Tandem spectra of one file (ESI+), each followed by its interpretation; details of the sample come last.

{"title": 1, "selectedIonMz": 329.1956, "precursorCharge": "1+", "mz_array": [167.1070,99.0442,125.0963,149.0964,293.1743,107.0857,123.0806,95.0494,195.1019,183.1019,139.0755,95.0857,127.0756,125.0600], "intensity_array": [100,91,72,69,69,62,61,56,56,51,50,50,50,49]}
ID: Likely formula C17H28O6 ([M+H]+, ion C17H29O6+). This ion alone may not settle the call. tR 2.4 min.
Fragment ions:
  293.1743: C17H25O4+ loss of 2 H2O
  195.1019: C11H15O3+
  183.1019: C10H15O3+
  167.1070: C10H15O2+
  149.0964: C10H13O+
  139.0755: C8H11O2+
  127.0756: C7H11O2+
  125.0963: C8H13O+
  125.0600: C7H9O2+
  107.0857: C8H11+
  99.0442: C5H7O2+
  95.0857: C7H11+
  95.0494: C6H7O+

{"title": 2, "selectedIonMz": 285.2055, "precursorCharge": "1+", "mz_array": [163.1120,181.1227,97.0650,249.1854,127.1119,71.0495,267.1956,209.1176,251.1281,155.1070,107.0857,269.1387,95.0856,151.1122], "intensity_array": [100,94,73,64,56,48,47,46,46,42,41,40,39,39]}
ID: Composition C16H29O4+; not identified further. tR 2.4 min.
Fragment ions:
  267.1956: C16H27O3+ loss of H2O
  249.1854: C16H25O2+ loss of 2 H2O
  181.1227: C11H17O2+
  155.1070: C9H15O2+
  151.1122: C10H15O+
  127.1119: C8H15O+
  107.0857: C8H11+
  97.0650: C6H9O+
  95.0856: C7H11+
  71.0495: C4H7O+

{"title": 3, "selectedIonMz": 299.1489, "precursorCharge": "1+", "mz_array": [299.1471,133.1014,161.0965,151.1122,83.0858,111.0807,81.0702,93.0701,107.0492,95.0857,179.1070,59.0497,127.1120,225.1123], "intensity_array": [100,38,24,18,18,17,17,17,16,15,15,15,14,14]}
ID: Likely formula C15H22O6 ([M+H]+, ion C15H23O6+). This scan alone may not settle the call. tR 2.4 min.
Fragment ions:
  299.1471: C15H23O6+ (precursor)
  225.1123: C12H17O4+ loss of C3H6O2
  179.1070: C11H15O2+
  161.0965: C11H13O+
  151.1122: C10H15O+
  133.1014: C10H13+
  127.1120: C8H15O+
  111.0807: C7H11O+
  107.0492: C7H7O+
  95.0857: C7H11+
  93.0701: C7H9+
  83.0858: C6H11+
  81.0702: C6H9+
  59.0497: C3H7O+

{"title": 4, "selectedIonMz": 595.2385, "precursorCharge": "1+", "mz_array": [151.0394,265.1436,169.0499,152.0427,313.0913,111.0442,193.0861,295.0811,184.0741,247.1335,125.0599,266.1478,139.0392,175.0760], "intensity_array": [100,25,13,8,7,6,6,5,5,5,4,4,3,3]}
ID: Ion formula probably C29H39O13+. tR 2.4 min.
Fragment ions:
  313.0913: C14H17O8+
  295.0811: C14H15O7+
  265.1436: C15H21O4+
  247.1335: C15H19O3+
  193.0861: C11H13O3+
  169.0499: C8H9O4+
  151.0394: C8H7O3+
  111.0442: C6H7O2+

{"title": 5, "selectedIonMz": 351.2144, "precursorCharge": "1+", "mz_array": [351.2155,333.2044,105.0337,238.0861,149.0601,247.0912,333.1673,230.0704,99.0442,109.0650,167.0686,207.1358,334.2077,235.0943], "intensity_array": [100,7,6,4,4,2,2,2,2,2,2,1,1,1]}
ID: Ion formula probably C18H32NaO5+. tR 2.4 min.
Fragment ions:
  351.2155: C18H32NaO5+ (precursor)
  333.2044: C18H30NaO4+ loss of H2O
  235.0943: C11H16NaO4+
  207.1358: C11H20NaO2+
  167.0686: C7H12NaO3+
  149.0601: C9H9O2+
  109.0650: C7H9O+
  105.0337: C7H5O+
  99.0442: C5H7O2+

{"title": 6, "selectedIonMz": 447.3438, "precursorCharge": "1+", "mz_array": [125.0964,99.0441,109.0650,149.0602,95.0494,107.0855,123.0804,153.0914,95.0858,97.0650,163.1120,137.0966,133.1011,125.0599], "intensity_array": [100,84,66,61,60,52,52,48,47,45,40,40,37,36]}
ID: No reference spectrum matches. Formula candidates: C23H47N2O6+ 0.50. If C23H47N2O6+: main product ions: 163.1120 C11H15O+, 153.0914 C9H13O2+, 149.0602 C9H9O2+, 137.0966 C9H13O+, 133.1011 C10H13+, 125.0964 C8H13O+, 125.0599 C7H9O2+, 109.0650 C7H9O+, 107.0855 C8H11+, 99.0441 C5H7O2+, 97.0650 C6H9O+, 95.0858 C7H11+, 95.0494 C6H7O+. tR 2.4 min.

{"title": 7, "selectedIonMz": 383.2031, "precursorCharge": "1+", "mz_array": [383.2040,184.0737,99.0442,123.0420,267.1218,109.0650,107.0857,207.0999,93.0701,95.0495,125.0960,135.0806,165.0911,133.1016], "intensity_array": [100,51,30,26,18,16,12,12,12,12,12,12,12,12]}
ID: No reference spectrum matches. Formula candidates: C18H32NaO7+ 0.27. Fragments with one fitting formula: 133.1016 C10H13+, 107.0857 C8H11+, 93.0701 C7H9+. tR 2.4 min.

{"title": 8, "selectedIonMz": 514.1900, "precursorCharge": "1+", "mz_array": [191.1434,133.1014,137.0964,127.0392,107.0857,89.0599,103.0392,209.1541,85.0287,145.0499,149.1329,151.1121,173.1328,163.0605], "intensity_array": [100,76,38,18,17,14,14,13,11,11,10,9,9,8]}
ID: [M+NH4]+ of C23H28O12; a weak lead is COc1cc(C(=O)OCC2OC(Oc3cc(OC)c(OC)c(OC)c3)C(O)C(O)C2O)ccc1O or something close to it. This scan alone may not settle the call. tR 2.4 min.
Fragment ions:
  209.1541: C13H21O2+
  191.1434: C13H19O+
  173.1328: C13H17+
  163.0605: C6H11O5+
  151.1121: C10H15O+
  149.1329: C11H17+
  145.0499: C6H9O4+
  137.0964: C9H13O+
  133.1014: C10H13+
  127.0392: C6H7O3+
  107.0857: C8H11+
  103.0392: C4H7O3+
  89.0599: C4H9O2+
  85.0287: C4H5O2+
Possible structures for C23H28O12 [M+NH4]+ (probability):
  COc1cc(C(=O)OCC2OC(Oc3cc(OC)c(OC)c(OC)c3)C(O)C(O)C2O)ccc1O, p=24%
  not listed, p=76%

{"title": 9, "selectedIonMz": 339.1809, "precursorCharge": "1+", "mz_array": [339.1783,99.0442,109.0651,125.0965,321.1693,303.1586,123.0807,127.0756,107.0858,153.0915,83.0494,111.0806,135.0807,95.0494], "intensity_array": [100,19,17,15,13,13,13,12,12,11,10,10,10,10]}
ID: Composition C18H27O6+; not identified further. This scan alone may not settle the call. tR 2.4 min.
Fragment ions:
  339.1783: C18H27O6+ (precursor)
  321.1693: C18H25O5+ loss of H2O
  303.1586: C18H23O4+ loss of 2 H2O
  153.0915: C9H13O2+
  135.0807: C9H11O+
  127.0756: C7H11O2+
  125.0965: C8H13O+
  111.0806: C7H11O+
  109.0651: C7H9O+
  107.0858: C8H11+
  99.0442: C5H7O2+
  95.0494: C6H7O+
  83.0494: C5H7O+

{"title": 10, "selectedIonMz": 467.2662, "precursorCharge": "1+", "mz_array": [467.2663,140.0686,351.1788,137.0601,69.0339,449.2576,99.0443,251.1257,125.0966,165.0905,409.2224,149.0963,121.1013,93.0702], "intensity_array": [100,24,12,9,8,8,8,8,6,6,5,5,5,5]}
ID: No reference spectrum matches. Formula: undetermined. Mass differences fit H2O to 449.2576. Fragments with one fitting formula: 125.0966 C8H13O+, 121.1013 C9H13+, 93.0702 C7H9+. tR 2.5 min.

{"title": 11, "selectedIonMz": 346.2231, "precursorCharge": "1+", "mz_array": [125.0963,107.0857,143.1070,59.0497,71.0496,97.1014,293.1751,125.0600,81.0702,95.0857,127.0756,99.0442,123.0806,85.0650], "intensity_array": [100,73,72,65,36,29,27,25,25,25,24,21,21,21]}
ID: Likely formula C17H28O6 ([M+NH4]+, ion C17H32NO6+). tR 2.5 min.
Fragment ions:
  293.1751: C17H25O4+ loss of 2 H2O + NH3
  143.1070: C8H15O2+
  127.0756: C7H11O2+
  125.0963: C8H13O+
  125.0600: C7H9O2+
  107.0857: C8H11+
  99.0442: C5H7O2+
  97.1014: C7H13+
  95.0857: C7H11+
  85.0650: C5H9O+
  81.0702: C6H9+
  71.0496: C4H7O+
  59.0497: C3H7O+

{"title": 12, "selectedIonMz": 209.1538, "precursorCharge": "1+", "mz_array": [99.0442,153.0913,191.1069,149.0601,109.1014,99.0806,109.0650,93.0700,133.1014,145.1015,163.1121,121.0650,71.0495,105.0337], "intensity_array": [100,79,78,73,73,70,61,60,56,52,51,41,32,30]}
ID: Likely formula C13H20O2 ([M+H]+, ion C13H21O2+). tR 2.5 min.
Fragment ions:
  163.1121: C11H15O+ loss of C2H6O
  153.0913: C9H13O2+ loss of C4H8
  145.1015: C11H13+ loss of C2H8O2
  133.1014: C10H13+ loss of C3H8O2
  121.0650: C8H9O+ loss of C5H12O
  109.1014: C8H13+
  109.0650: C7H9O+
  105.0337: C7H5O+
  99.0806: C6H11O+
  99.0442: C5H7O2+
  93.0700: C7H9+
  71.0495: C4H7O+
Possible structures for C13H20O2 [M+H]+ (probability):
  CC(=O)C=CC12OC1(C)CCCC2(C)C, p=8%
  3,3,5-trimethyl-4-[(E)-3-oxobut-1-enyl]cyclohexan-1-one, CC(=O)C=CC1C(C)CC(=O)CC1(C)C, p=4%
  not listed, p=88%

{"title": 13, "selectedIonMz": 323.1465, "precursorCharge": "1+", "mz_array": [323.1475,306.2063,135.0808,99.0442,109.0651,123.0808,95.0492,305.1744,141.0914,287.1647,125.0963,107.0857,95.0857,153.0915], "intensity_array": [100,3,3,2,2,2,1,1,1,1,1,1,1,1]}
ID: Composition C15H24NaO6+; not identified further. This ion alone may not settle the call. tR 2.5 min.
Fragment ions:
  323.1475: C15H24NaO6+ (precursor)
  153.0915: C9H13O2+
  141.0914: C8H13O2+
  135.0808: C9H11O+
  125.0963: C8H13O+
  109.0651: C7H9O+
  107.0857: C8H11+
  99.0442: C5H7O2+
  95.0857: C7H11+
  95.0492: C6H7O+

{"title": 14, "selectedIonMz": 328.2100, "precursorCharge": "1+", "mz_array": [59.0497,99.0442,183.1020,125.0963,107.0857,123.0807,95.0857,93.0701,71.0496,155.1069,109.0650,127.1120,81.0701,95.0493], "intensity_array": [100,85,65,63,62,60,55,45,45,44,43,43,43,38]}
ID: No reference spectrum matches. Formula candidates: C17H30NO5+ 0.36. Fragments with one fitting formula: 107.0857 C8H11+, 95.0857 C7H11+, 93.0701 C7H9+, 81.0701 C6H9+, 59.0497 C3H7O+. tR 2.5 min.

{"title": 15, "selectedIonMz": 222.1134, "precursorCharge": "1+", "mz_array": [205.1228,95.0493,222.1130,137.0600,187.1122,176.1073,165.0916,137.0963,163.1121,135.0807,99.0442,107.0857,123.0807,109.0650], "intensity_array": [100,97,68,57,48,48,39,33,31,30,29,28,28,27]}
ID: Likely formula C12H15NO3 ([M+H]+, ion C12H16NO3+). tR 2.5 min.
Fragment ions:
  222.1130: C12H16NO3+ (precursor)
  176.1073: C11H14NO+ loss of CH2O2
  165.0916: C10H13O2+ loss of C2H3NO
  163.1121: C11H15O+ loss of CHNO2
  137.0963: C9H13O+ loss of C3H3NO2
  137.0600: C8H9O2+ loss of C4H7NO
  135.0807: C9H11O+ loss of C3H5NO2
  109.0650: C7H9O+
  107.0857: C8H11+
  99.0442: C5H7O2+
  95.0493: C6H7O+
Possible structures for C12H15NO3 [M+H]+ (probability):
  Metaxalone, Cc1cc(C)cc(OCC2CN=C(O)O2)c1, p=6%
  Uncinine, CC(C)=C1C=C(CN2CCCC2=O)C(=O)O1, p=5%
  not listed, p=89%

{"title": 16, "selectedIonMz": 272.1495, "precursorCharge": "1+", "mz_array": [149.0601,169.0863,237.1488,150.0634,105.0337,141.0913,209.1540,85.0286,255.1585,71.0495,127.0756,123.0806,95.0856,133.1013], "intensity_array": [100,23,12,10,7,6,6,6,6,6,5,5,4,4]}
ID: [M+NH4]+ of C13H18O5; best candidate, uncertain: 2-[2-(2-hydroxyethoxy)ethoxy]ethyl benzoate, O=C(OCCOCCOCCO)c1ccccc1. Likely class: Benzene and substituted derivatives. tR 2.5 min.
Fragment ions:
  169.0863: C9H13O3+
  149.0601: C9H9O2+
  141.0913: C8H13O2+
  133.1013: C10H13+
  127.0756: C7H11O2+
  105.0337: C7H5O+
  95.0856: C7H11+
  85.0286: C4H5O2+
  71.0495: C4H7O+
Possible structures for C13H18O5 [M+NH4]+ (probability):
  2-[2-(2-hydroxyethoxy)ethoxy]ethyl benzoate, O=C(OCCOCCOCCO)c1ccccc1, p=57%
  not listed, p=43%

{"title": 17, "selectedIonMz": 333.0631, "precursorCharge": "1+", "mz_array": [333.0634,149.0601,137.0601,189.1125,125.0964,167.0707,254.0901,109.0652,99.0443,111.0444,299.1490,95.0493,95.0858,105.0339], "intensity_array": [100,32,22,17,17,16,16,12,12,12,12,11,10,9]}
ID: [M+Na]+ of C12H14N4O4S; best candidate, uncertain: Sulfadimethoxine, COc1cc(NS(=O)(=O)c2ccc(N)cc2)nc(OC)n1. Likely class: Benzene and substituted derivatives. This ion alone may not settle the call. tR 2.5 min.
Fragment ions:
  333.0634: C12H14N4NaO4S+ (precursor)
  254.0901: C12H13N3NaO2+ loss of HNO2S
  167.0707: C9H11O3+
  149.0601: C9H9O2+
  137.0601: C8H9O2+
  125.0964: C8H13O+
  111.0444: C6H7O2+
  109.0652: C7H9O+
  105.0339: C7H5O+
  99.0443: C5H7O2+
  95.0858: C7H11+
  95.0493: C6H7O+

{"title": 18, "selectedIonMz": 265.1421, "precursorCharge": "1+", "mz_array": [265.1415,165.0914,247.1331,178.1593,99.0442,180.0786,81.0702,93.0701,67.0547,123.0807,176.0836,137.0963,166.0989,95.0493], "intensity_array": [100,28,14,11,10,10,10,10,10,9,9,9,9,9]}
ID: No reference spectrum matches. Formula: undetermined. Fragments with one fitting formula: 93.0701 C7H9+, 81.0702 C6H9+, 67.0547 C5H7+. tR 2.5 min.

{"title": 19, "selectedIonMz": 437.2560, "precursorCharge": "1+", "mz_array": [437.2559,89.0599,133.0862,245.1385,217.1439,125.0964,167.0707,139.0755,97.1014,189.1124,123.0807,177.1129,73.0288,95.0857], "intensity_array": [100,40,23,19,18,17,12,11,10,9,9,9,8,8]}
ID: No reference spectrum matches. Formula candidates: C24H37O7+ 0.17. Fragments with one fitting formula: 97.1014 C7H13+, 95.0857 C7H11+, 89.0599 C4H9O2+, 73.0288 C3H5O2+. tR 2.5 min.

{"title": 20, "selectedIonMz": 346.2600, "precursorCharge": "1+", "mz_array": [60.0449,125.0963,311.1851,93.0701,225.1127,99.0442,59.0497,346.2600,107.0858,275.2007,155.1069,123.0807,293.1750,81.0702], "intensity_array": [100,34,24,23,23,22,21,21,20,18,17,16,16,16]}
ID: Ion formula probably C18H36NO5+. This scan alone may not settle the call. tR 2.5 min.
Fragment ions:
  346.2600: C18H36NO5+ (precursor)
  275.2007: C18H27O2+ loss of H9NO3
  155.1069: C9H15O2+
  125.0963: C8H13O+
  107.0858: C8H11+
  99.0442: C5H7O2+
  93.0701: C7H9+
  81.0702: C6H9+
  59.0497: C3H7O+

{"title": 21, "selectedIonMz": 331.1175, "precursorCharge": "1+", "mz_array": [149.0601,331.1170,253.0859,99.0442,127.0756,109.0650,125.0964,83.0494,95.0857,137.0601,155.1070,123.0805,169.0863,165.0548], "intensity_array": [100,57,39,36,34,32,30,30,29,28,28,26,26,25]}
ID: Ion formula probably C18H19O6+. tR 2.5 min.
Fragment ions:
  331.1170: C18H19O6+ (precursor)
  253.0859: C16H13O3+ loss of C2H6O3
  169.0863: C9H13O3+
  165.0548: C9H9O3+
  149.0601: C9H9O2+
  137.0601: C8H9O2+
  127.0756: C7H11O2+
  125.0964: C8H13O+
  109.0650: C7H9O+
  99.0442: C5H7O2+
  95.0857: C7H11+
  83.0494: C5H7O+

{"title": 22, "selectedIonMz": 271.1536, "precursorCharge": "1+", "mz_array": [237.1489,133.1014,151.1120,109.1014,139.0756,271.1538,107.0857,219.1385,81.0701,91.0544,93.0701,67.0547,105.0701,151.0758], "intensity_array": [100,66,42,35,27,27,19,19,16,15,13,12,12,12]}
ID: Ion formula probably C14H23O5+. This scan alone may not settle the call. tR 2.5 min.
Fragment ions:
  271.1538: C14H23O5+ (precursor)
  151.1120: C10H15O+
  151.0758: C9H11O2+
  139.0756: C8H11O2+
  133.1014: C10H13+
  109.1014: C8H13+
  107.0857: C8H11+
  105.0701: C8H9+
  93.0701: C7H9+
  91.0544: C7H7+
  81.0701: C6H9+
  67.0547: C5H7+

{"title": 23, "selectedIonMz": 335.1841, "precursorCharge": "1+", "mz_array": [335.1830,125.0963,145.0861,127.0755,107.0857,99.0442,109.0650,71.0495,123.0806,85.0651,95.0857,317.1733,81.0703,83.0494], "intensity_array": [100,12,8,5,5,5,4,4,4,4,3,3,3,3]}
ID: Likely formula C17H28O5 ([M+Na]+, ion C17H28NaO5+). This scan alone may not settle the call. tR 2.5 min.
Fragment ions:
  335.1830: C17H28NaO5+ (precursor)
  317.1733: C17H26NaO4+ loss of H2O
  145.0861: C7H13O3+
  127.0755: C7H11O2+
  125.0963: C8H13O+
  109.0650: C7H9O+
  107.0857: C8H11+
  99.0442: C5H7O2+
  95.0857: C7H11+
  85.0651: C5H9O+
  83.0494: C5H7O+
  81.0703: C6H9+
  71.0495: C4H7O+

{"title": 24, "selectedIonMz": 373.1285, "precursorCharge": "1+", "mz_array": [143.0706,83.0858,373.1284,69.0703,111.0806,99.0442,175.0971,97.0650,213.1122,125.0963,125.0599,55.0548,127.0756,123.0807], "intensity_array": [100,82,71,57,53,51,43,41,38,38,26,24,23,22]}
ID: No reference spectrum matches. Formula candidates: C20H21O7+ 0.73. If C20H21O7+: assigned ions: 175.0971 C8H15O4+, 143.0706 C7H11O3+, 127.0756 C7H11O2+, 125.0963 C8H13O+, 125.0599 C7H9O2+, 111.0806 C7H11O+, 99.0442 C5H7O2+, 97.0650 C6H9O+, 83.0858 C6H11+, 69.0703 C5H9+, 55.0548 C4H7+. tR 2.6 min.

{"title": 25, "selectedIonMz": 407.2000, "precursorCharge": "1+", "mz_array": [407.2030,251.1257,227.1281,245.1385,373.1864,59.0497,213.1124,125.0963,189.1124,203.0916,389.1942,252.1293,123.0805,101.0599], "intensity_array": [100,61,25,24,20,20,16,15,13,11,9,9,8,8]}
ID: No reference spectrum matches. Formula: undetermined. Fragments with one fitting formula: 59.0497 C3H7O+. tR 2.6 min.

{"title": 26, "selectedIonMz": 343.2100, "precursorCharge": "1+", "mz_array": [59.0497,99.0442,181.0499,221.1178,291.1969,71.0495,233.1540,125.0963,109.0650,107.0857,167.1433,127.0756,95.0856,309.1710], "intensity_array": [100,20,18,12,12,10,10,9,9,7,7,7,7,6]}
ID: Ion formula probably C18H31O6+. tR 2.6 min.
Fragment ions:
  309.1710: C17H25O5+ loss of CH6O
  233.1540: C15H21O2+
  181.0499: C9H9O4+
  167.1433: C11H19O+
  127.0756: C7H11O2+
  125.0963: C8H13O+
  109.0650: C7H9O+
  107.0857: C8H11+
  99.0442: C5H7O2+
  95.0856: C7H11+
  71.0495: C4H7O+
  59.0497: C3H7O+

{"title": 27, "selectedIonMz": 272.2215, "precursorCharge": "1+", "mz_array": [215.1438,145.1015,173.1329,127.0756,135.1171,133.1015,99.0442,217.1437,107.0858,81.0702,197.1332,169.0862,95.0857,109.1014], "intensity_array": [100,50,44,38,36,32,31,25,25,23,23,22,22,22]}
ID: Ion formula probably C15H30NO3+. tR 2.6 min.
Fragment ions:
  173.1329: C13H17+ loss of C2H13NO3
  145.1015: C11H13+
  135.1171: C10H15+
  133.1015: C10H13+
  127.0756: C7H11O2+
  109.1014: C8H13+
  107.0858: C8H11+
  99.0442: C5H7O2+
  95.0857: C7H11+
  81.0702: C6H9+

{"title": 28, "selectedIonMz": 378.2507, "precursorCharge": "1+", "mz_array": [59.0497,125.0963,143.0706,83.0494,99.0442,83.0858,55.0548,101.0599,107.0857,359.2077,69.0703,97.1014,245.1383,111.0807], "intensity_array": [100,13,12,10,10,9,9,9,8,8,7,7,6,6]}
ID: Likely formula C18H32O7 ([M+NH4]+, ion C18H36NO7+). tR 2.6 min.
Fragment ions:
  245.1383: C12H21O5+
  143.0706: C7H11O3+
  125.0963: C8H13O+
  111.0807: C7H11O+
  107.0857: C8H11+
  101.0599: C5H9O2+
  99.0442: C5H7O2+
  97.1014: C7H13+
  83.0858: C6H11+
  83.0494: C5H7O+
  69.0703: C5H9+
  59.0497: C3H7O+
  55.0548: C4H7+

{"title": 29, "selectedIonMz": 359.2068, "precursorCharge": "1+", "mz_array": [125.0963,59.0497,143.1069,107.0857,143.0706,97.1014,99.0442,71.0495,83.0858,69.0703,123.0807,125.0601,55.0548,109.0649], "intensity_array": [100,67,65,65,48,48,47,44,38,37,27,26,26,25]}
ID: Likely formula C18H30O7 ([M+H]+, ion C18H31O7+). tR 2.6 min.
Fragment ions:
  143.1069: C8H15O2+
  143.0706: C7H11O3+
  125.0963: C8H13O+
  125.0601: C7H9O2+
  109.0649: C7H9O+
  107.0857: C8H11+
  99.0442: C5H7O2+
  97.1014: C7H13+
  83.0858: C6H11+
  71.0495: C4H7O+
  69.0703: C5H9+
  59.0497: C3H7O+
  55.0548: C4H7+

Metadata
Source: Homo sapiens
Instrument: Q Exactive
Run details: method: C18 reverse phase, positive ESI, Q Exactive; time: day 4; material: arm skin swab; extract: ethanol-water (9:1)
